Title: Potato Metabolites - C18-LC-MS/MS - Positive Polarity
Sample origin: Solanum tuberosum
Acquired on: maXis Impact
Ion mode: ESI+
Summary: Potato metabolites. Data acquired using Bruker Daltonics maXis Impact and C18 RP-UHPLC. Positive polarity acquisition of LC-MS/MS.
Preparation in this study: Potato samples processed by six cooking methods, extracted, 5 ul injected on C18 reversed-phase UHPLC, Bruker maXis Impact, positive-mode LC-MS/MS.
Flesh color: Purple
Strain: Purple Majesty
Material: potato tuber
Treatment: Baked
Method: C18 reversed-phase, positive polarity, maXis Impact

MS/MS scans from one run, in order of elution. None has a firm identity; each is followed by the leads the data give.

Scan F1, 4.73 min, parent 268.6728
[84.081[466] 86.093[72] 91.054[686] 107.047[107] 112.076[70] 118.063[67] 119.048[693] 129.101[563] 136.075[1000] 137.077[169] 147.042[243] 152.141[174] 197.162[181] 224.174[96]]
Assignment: Unknown.

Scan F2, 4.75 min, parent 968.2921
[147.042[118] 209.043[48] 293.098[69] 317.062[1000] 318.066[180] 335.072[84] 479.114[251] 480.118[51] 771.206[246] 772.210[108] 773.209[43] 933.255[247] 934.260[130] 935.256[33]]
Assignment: Best ion formula, uncertain: C43H54NO24+.

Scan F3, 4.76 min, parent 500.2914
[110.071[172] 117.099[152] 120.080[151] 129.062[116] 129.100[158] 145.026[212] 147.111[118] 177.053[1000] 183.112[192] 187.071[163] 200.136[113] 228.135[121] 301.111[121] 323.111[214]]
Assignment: No annotation.

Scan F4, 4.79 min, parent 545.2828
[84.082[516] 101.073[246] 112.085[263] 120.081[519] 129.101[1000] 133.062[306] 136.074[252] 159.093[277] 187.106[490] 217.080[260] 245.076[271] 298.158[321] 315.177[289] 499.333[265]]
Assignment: No annotation.

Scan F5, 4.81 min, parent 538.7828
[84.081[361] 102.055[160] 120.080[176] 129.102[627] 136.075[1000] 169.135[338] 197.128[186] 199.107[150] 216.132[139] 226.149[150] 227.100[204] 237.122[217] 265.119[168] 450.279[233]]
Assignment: Low-mass fragments fit 169.135 C9H17N2O+, 102.055 C4H8NO2+, 84.081 C5H10N+.

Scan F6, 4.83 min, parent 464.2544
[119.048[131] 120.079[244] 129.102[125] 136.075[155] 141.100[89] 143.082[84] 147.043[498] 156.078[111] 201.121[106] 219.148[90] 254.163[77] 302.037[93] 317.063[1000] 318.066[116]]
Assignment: Unassigned.

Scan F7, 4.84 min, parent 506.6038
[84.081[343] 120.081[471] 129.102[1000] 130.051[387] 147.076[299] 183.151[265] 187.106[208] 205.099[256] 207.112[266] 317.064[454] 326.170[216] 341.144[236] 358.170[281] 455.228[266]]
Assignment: Low-mass fragments fit 147.076 C5H11N2O3+, 84.081 C5H10N+.

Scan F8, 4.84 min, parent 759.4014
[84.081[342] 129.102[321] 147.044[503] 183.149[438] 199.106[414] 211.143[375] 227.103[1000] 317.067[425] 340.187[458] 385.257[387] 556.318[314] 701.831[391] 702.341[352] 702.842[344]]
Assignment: Neutral losses: C8H13NO5 to 556.318. Low-mass fragments fit 84.081 C5H10N+.

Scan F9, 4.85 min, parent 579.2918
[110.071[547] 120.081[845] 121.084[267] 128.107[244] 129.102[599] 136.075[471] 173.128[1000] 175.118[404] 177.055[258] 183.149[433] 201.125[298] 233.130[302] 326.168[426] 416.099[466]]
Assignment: Not annotated.

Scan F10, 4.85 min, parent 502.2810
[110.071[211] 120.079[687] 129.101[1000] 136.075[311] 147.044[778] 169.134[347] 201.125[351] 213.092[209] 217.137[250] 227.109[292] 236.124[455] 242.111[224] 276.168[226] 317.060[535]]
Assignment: Low-mass fragments fit 169.134 C9H17N2O+.

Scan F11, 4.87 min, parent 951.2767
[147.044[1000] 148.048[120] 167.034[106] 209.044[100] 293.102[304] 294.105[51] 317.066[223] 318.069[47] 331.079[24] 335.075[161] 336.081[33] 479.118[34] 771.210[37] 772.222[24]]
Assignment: C43H51O24+; most likely C43H50O24 as [M+H]+. No structure assigned. Likely class: Flavonoids. (p = 0.80).
Fragment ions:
147.044: C9H7O2+
167.034: C8H7O4+
209.044: C10H9O5+
293.102: C15H17O6+
317.066: C16H13O7+
335.075: C16H15O8+

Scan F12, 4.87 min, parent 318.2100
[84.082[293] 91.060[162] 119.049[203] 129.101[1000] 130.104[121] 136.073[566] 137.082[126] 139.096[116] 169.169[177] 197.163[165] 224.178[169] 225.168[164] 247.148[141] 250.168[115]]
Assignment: No confident match or formula.

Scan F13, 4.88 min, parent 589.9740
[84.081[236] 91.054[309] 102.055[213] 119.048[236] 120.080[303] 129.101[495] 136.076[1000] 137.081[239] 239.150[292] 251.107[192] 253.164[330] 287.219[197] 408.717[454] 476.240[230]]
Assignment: Low-mass fragments fit 102.055 C4H8NO2+, 91.054 C7H7+, 84.081 C5H10N+.

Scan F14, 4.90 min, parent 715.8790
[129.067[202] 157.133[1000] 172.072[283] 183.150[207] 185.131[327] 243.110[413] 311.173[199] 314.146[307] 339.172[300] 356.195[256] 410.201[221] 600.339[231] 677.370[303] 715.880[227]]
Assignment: Unknown.

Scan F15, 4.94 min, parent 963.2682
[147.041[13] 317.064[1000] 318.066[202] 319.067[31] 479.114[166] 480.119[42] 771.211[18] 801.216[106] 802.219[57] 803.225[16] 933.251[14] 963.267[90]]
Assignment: Tentatively COc1cc(C=CC(=O)OC2C(C)OC(OCC3OC(Oc4cc5c(OC6OC(CO)C(O)C(O)C6O)cc(O)cc5[o+]c4-c4cc(O)c(O)c(OC)c4)C(O)C(O)C3O)C(O)C2O)ccc1O or a related isomer (C44H51O24, [M]+). Likely class: Flavonoids. (p = 0.53).
Fragment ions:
317.064: C16H13O7+
479.114: C29H19O7+
963.267: precursor
Chance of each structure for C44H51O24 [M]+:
COc1cc(C=CC(=O)OC2C(C)OC(OCC3OC(Oc4cc5c(OC6OC(CO)C(O)C(O)C6O)cc(O)cc5[o+]c4-c4cc(O)c(O)c(OC)c4)C(O)C(O)C3O)C(O)C2O)ccc1O, p=33%
COc1ccc(C=CC(=O)OC2C(C)OC(OCC3OC(Oc4cc5c(OC6OC(CO)C(O)C(O)C6O)cc(O)cc5[o+]c4-c4cc(O)c(O)c(OC)c4)C(O)C(O)C3O)C(O)C2O)cc1O, p=4%
COc1cc(C=CC(=O)OC2C(O)C(C)OC(OC3C(CO)OC(Oc4cc5c(OC6OC(CO)C(O)C(O)C6O)cc(O)cc5[o+]c4-c4cc(O)c(O)c(OC)c4)C(O)C3O)C2O)ccc1O, p=4%
none of these, p=59%

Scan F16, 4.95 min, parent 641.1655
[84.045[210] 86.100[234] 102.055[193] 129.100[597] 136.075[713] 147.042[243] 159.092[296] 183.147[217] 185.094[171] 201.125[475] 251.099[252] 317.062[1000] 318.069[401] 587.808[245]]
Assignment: Best ion formula, uncertain: C28H33O17+. A better scan would help confirm this. Some main peaks are unassigned, so the spectrum may be mixed.

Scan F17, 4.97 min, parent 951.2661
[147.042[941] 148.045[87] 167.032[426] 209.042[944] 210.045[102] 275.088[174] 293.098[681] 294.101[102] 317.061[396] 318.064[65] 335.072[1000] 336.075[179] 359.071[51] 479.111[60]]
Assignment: Best ion formula, uncertain: C43H49O24+. The selected precursor is its M+2 isotope peak.

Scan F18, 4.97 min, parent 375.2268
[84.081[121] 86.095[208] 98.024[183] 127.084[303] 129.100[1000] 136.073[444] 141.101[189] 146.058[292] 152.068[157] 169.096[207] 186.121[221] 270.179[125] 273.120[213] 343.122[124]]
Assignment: Low-mass fragments fit 98.024 C4H4NO2+, 86.095 C5H12N+, 84.081 C5H10N+.

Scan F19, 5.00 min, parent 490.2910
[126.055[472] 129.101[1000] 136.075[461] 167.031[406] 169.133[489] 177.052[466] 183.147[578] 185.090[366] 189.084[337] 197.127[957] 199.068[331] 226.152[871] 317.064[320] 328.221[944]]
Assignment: No confident match or formula.

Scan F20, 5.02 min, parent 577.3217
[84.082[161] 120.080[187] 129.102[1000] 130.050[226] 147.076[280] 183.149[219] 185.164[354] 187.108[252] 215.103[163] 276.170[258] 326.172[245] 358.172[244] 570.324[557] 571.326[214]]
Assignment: Low-mass fragments fit 147.076 C5H11N2O3+, 130.050 C5H8NO3+, 84.082 C5H10N+.

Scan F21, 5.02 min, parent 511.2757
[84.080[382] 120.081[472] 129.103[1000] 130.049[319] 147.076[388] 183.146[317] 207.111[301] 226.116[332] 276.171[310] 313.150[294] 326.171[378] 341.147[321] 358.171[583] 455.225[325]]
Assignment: Low-mass fragments fit 147.076 C5H11N2O3+, 84.080 C5H10N+.

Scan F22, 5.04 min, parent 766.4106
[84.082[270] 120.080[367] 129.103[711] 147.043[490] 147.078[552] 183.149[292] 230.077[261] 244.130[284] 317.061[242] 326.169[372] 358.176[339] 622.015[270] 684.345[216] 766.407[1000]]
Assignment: Low-mass fragments fit 84.082 C5H10N+.

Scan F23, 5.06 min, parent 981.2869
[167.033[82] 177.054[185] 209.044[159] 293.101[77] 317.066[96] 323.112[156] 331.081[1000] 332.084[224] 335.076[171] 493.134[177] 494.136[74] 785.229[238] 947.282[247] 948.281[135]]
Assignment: Best ion formula, uncertain: C44H53O25+. (p = 0.63).
Fragment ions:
167.033: C8H7O4+
177.054: C10H9O3+
209.044: C10H9O5+
293.101: C15H17O6+
317.066: C16H13O7+
323.112: C16H19O7+
331.081: C17H15O7+
335.076: C16H15O8+
493.134: C23H25O12+

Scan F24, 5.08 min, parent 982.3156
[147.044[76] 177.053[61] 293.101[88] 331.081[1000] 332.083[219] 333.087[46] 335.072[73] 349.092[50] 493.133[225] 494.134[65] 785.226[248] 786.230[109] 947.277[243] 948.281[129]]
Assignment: Best ion formula, uncertain: C44H56NO24+. Another ion of the same compound would help confirm this. (p = 0.89).
Fragment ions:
147.044: C9H7O2+
293.101: C15H17O6+
331.081: C17H15O7+
349.092: C17H17O8+
493.133: C23H25O12+
785.226: C38H41O18+
947.277: C44H51O23+ (H2O + NH3 lost)
948.281: C43H50NO23+ (CH6O lost)

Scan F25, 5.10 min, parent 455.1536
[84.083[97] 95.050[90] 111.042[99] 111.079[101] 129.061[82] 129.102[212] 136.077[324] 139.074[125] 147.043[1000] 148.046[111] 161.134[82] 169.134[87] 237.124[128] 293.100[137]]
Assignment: Neutral losses: C6H10O5 to 293.100. Low-mass fragments fit 136.077 C8H10NO+, 95.050 C6H7O+.

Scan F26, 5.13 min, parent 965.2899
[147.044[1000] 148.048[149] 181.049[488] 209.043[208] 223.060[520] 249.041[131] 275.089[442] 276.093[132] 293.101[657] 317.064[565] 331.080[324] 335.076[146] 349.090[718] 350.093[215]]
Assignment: C44H53O24+; most likely C44H52O24 as [M+H]+. No structure assigned. (p = 0.86).
Fragment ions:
147.044: C9H7O2+
181.049: C9H9O4+
209.043: C10H9O5+
223.060: C11H11O5+
249.041: C12H9O6+
275.089: C15H15O5+
293.101: C15H17O6+
317.064: C16H13O7+
331.080: C17H15O7+
335.076: C16H15O8+
349.090: C17H17O8+

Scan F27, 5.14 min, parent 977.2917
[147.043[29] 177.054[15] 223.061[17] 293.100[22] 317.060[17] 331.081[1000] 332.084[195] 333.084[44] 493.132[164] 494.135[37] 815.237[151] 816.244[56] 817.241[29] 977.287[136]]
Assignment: Tentatively COc1cc(C=CC(=O)OC2C(C)OC(OCC3OC(Oc4cc5c(OC6OC(CO)C(O)C(O)C6O)cc(O)cc5[o+]c4-c4cc(OC)c(O)c(OC)c4)C(O)C(O)C3O)C(O)C2O)ccc1O or a related isomer (C45H53O24, [M]+). Likely class: Flavonoids. (p = 0.52).
Fragment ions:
331.081: C17H15O7+
493.132: C23H25O12+
815.237: C39H43O19+
977.287: precursor

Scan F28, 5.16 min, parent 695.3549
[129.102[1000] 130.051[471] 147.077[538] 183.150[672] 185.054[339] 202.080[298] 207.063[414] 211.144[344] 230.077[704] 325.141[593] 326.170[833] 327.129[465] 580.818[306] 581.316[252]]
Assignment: Not annotated.

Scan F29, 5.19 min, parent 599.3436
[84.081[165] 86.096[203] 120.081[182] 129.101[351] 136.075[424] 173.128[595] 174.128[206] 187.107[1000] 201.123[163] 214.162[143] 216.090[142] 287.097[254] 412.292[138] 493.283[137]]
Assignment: Low-mass fragments fit 86.096 C5H12N+, 84.081 C5H10N+.
